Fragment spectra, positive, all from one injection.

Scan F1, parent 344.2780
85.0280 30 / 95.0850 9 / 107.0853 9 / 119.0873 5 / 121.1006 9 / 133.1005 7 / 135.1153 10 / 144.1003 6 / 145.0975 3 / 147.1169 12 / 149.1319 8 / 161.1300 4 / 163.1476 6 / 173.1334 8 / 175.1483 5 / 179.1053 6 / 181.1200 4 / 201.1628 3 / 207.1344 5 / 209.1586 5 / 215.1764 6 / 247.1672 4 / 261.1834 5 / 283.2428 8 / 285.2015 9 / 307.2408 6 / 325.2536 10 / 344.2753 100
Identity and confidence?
Fragments with one fitting formula: 133.1005 C10H13+, 121.1006 C9H13+, 107.0853 C8H11+, 95.0850 C7H11+, 85.0280 C4H5O2+. No formula scored well. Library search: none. Elutes at 5.8 min.

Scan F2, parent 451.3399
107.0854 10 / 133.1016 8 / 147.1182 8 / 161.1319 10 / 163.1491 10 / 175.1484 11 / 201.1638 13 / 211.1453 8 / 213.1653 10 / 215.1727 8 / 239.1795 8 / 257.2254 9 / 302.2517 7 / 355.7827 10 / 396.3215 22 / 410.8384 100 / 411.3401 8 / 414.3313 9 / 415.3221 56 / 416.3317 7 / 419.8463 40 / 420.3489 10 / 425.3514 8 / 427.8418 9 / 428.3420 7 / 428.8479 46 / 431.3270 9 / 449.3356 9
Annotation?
Tentative composition C27H47O5+. Much of the strong signal is not assigned to this ion. Elutes at 6.3 min.

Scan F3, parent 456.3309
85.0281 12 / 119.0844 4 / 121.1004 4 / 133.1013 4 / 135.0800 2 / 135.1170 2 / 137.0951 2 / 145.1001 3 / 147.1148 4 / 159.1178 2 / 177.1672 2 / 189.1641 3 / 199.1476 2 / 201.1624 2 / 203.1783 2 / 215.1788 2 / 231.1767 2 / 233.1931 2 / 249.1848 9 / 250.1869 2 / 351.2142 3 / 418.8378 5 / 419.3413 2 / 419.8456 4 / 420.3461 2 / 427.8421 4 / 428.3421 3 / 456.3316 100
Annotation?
Tentative composition C25H46NO6+. Elutes at 6.1 min.

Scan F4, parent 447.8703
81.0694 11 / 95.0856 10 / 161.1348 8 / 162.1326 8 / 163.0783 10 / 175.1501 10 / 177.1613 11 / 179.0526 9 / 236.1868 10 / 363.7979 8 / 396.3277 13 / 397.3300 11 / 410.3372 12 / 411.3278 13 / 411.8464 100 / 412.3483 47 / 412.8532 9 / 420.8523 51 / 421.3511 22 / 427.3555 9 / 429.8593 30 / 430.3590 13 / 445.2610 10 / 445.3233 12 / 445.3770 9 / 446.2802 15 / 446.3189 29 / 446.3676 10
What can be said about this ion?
Neutral losses: H2O to 429.8593. Fragments with one fitting formula: 95.0856 C7H11+, 81.0694 C6H9+. No formula scored well. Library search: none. Elutes at 7.1 min.

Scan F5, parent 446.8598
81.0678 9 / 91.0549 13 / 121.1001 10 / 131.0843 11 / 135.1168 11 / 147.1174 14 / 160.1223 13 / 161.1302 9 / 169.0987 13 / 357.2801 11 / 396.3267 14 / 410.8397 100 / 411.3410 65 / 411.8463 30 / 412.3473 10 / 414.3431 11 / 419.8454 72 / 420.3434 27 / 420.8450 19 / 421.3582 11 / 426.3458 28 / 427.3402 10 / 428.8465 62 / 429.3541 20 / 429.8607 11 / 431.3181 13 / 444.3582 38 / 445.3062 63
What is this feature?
Fragments with one fitting formula: 135.1168 C10H15+, 131.0843 C10H11+, 121.1001 C9H13+. No formula scored well. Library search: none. Elutes at 6.4 min.

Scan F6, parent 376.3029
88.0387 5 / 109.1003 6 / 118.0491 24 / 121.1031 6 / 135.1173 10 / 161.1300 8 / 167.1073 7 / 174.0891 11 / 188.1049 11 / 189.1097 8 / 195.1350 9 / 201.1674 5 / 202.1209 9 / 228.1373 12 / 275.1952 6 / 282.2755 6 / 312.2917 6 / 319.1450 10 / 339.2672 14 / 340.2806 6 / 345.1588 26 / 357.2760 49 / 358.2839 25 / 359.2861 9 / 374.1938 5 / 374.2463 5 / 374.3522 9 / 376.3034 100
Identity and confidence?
Neutral losses: 2 H2O to 340.2806. Fragments with one fitting formula: 118.0491 C4H8NO3+, 109.1003 C8H13+, 88.0387 C3H6NO2+. No formula scored well. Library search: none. Elutes at 6.5 min.

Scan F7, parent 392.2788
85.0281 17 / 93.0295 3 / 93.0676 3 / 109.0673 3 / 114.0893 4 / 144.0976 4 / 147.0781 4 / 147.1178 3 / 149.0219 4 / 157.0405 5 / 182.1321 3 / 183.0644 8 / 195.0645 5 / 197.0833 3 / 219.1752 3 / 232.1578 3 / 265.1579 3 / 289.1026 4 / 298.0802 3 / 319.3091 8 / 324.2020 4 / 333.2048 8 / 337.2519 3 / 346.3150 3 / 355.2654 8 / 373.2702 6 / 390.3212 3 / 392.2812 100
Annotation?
Neutral losses: C3H9N to 333.2048. Fragments with one fitting formula: 85.0281 C4H5O2+. No formula scored well. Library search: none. Elutes at 6.2 min.

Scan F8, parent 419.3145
119.0855 9 C9H11+ / 121.0771 9 / 121.1007 15 C9H13+ / 133.1043 22 / 145.1002 12 C11H13+ / 147.1147 11 / 149.1338 8 / 151.1128 9 / 159.1162 34 C12H15+ / 161.1327 11 / 173.1316 17 C13H17+ / 177.1261 12 C12H17O+ / 187.1456 11 / 199.1448 8 / 213.1611 8 / 241.1860 11 / 319.2436 9 / 337.2517 13 C24H33O+ loss of C2H10O3 / 355.2619 24 C24H35O2+ loss of C2H8O2 / 383.2929 100 C26H39O2+ loss of 2 H2O / 384.2939 19 / 386.1923 9 / 401.2281 13 / 401.3048 96 C26H41O3+ loss of H2O / 402.3062 29 / 417.3083 12 / 417.3413 16 / 419.3148 64 C26H43O4+ precursor
What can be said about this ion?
C26H43O4+; most likely C26H42O4 as [M+H]+. No structure assigned. Likely class: Steroids and steroid derivatives. Elutes at 6.6 min.

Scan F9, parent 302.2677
85.0987 1 / 86.0543 1 / 88.0757 1 C4H10NO+ / 102.0270 1 / 102.0568 2 / 103.0599 1 / 107.0848 1 C8H11+ / 113.0578 2 / 116.0706 18 C5H10NO2+ / 121.1053 1 / 149.1014 1 / 154.0302 1 / 200.1636 1 C11H22NO2+ / 213.1632 1 / 221.0795 1 / 224.2336 3 / 229.0573 1 / 256.2682 1 / 257.1643 1 / 257.2214 1 / 277.1601 1 / 280.1523 1 / 282.7289 1 / 284.2575 3 C17H34NO2+ loss of H2O / 285.2543 1 / 291.7311 1 / 293.1649 1 / 302.2675 100 C17H36NO3+ precursor
Which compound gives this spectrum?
Tentative composition C17H36NO3+. Elutes at 6.0 min.

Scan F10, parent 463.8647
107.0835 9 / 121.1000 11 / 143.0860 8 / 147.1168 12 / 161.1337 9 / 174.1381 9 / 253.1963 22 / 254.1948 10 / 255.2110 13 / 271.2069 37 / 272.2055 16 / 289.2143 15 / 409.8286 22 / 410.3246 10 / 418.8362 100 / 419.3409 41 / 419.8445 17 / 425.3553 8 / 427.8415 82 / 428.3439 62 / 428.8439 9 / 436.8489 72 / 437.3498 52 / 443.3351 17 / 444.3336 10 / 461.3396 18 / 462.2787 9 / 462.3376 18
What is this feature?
Neutral losses: 2 H2O to 427.8415. Fragments with one fitting formula: 147.1168 C11H15+, 121.1000 C9H13+. No formula scored well. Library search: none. Elutes at 6.0 min.

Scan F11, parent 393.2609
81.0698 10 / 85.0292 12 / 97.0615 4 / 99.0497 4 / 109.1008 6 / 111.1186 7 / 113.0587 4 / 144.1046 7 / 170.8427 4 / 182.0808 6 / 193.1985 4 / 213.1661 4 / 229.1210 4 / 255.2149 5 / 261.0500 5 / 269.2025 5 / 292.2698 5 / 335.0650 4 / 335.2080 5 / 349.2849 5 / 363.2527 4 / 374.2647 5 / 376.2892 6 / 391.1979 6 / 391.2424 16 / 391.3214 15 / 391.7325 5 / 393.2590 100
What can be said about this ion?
Fragments with one fitting formula: 109.1008 C8H13+, 81.0698 C6H9+. No formula scored well. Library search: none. Elutes at 6.7 min.

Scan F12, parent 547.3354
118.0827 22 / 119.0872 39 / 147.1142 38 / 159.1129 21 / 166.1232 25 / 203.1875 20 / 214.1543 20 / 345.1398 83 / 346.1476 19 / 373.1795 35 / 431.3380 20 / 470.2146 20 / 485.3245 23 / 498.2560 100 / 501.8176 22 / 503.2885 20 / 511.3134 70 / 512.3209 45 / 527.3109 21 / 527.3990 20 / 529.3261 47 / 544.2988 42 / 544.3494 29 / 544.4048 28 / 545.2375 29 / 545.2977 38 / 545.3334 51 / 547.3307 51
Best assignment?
Neutral losses: 2 H2O to 511.3134. No formula scored well. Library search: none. Elutes at 5.7 min.

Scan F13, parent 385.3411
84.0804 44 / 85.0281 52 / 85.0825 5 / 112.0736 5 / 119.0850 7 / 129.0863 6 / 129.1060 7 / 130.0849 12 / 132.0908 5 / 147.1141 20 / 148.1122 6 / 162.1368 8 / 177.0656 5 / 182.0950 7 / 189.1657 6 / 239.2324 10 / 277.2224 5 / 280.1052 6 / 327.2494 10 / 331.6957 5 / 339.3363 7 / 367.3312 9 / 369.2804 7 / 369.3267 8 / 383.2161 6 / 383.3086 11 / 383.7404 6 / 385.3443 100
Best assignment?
Fragments with one fitting formula: 119.0850 C9H11+, 85.0281 C4H5O2+, 84.0804 C5H10N+. Often a marker: 84.0804 (lysine or pipecolate immonium); isomers are possible. No formula scored well. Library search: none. Elutes at 7.0 min.

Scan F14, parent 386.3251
85.0280 34 C4H5O2+ / 119.0838 1 / 129.0894 6 C7H13O2+ / 132.9951 1 / 133.1024 1 / 137.1327 1 C10H17+ / 144.1015 5 C7H14NO2+ / 159.1212 3 / 162.0907 1 / 165.0898 2 C10H13O2+ / 166.0907 1 / 178.0576 1 / 184.0688 1 / 187.1640 1 / 205.1235 2 / 266.2367 1 / 277.7373 1 / 309.0144 1 / 312.2499 2 / 327.2542 4 / 328.2507 2 / 333.2303 1 / 336.2382 1 / 347.1221 1 / 361.7061 1 / 369.2366 1 / 384.3203 2 / 386.3247 100 C22H44NO4+ precursor
Annotation?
Tentative composition C22H44NO4+. Likely class: Fatty Acyls. Elutes at 7.1 min.

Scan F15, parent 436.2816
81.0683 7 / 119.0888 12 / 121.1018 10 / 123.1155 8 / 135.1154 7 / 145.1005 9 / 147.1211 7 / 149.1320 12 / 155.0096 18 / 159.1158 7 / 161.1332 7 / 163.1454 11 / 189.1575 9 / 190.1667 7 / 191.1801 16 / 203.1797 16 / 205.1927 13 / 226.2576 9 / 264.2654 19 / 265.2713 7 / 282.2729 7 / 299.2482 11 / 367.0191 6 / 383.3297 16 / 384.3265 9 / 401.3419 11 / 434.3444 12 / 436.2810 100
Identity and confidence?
Tentative composition C21H43NO6P+. Elutes at 6.8 min.

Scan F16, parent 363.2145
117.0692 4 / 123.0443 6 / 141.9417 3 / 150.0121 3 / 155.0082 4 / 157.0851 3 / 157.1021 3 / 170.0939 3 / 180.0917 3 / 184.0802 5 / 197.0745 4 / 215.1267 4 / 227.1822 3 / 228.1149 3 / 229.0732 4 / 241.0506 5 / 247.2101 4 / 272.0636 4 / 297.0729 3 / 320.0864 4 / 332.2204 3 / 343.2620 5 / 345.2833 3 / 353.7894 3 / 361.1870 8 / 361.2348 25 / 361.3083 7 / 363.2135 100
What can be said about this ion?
Fragments with one fitting formula: 157.0851 C8H13O3+, 117.0692 C9H9+. No formula scored well. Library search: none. Elutes at 6.9 min.

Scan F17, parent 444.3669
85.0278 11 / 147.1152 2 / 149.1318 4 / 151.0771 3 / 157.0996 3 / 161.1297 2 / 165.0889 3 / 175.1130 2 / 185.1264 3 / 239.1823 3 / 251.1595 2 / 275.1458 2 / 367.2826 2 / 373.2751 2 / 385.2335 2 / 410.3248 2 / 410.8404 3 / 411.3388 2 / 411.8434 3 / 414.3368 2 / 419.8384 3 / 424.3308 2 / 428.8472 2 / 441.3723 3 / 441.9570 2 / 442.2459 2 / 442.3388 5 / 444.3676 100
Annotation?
Tentative composition C25H50NO5+. Elutes at 6.2 min.

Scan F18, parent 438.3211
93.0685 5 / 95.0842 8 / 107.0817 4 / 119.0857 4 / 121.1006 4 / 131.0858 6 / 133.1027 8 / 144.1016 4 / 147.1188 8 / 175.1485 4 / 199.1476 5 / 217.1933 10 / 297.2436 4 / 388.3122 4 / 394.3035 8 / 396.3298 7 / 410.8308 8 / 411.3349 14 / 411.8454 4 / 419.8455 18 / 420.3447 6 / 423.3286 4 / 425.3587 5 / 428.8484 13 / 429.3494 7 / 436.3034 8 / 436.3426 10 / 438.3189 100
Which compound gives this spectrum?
Tentative composition C25H44NO5+. Elutes at 6.3 min.

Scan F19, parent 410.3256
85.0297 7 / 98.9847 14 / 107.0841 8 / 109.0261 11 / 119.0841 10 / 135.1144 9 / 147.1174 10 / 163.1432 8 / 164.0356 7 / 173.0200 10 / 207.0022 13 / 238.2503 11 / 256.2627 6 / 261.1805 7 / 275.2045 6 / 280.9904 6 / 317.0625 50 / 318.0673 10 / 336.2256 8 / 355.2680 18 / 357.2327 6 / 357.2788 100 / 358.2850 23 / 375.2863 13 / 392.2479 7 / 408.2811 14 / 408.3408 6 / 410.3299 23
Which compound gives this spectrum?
Composition C24H44NO4+; not identified further. Elutes at 6.5 min.

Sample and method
Organism or sample type: Mus musculus
Instrument: maXis
Treatment: saline, Streptococcus
Material: feces
Dataset: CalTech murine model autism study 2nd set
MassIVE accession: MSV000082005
